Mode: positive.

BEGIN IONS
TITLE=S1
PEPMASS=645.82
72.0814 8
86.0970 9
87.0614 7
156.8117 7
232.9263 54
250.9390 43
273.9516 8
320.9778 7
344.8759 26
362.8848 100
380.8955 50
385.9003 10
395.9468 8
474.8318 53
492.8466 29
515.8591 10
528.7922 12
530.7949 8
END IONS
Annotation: Likely inorganic or metal-containing ion. Confidence 0.80. Eluted at 1306 s.

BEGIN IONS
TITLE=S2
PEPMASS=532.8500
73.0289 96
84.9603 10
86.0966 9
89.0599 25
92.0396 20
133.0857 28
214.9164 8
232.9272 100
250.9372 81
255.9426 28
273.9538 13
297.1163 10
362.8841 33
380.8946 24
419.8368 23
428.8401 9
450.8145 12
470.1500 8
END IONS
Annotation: Likely inorganic or metal-containing ion. Confidence 0.80. Eluted at 1311 s.

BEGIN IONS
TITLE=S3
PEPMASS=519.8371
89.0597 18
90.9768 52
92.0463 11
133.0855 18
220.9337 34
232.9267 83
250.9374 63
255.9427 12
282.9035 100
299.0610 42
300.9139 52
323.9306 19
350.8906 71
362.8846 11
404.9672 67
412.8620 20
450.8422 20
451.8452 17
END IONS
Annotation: Likely inorganic or metal-containing ion. Confidence 0.80. Eluted at 1313 s.

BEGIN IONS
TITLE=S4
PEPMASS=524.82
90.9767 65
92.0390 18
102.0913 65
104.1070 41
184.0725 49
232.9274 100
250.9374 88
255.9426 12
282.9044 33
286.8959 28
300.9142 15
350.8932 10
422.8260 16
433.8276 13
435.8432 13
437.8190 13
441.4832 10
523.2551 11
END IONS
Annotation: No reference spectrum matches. No formula scored well. Fragments with one fitting formula: 104.1070 C5H14NO+. Eluted at 1320 s.

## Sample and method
Organism: Nostoc punctiforme
Acquired on: Q Exactive
Preparation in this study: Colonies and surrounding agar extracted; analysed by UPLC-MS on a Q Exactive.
Strain: ATCC 29133 (PCC 73102)
Extract: agar surrounding colonies
Genotype: pks2 knockout
Project: Nostoc punctiforme ATCC 29133
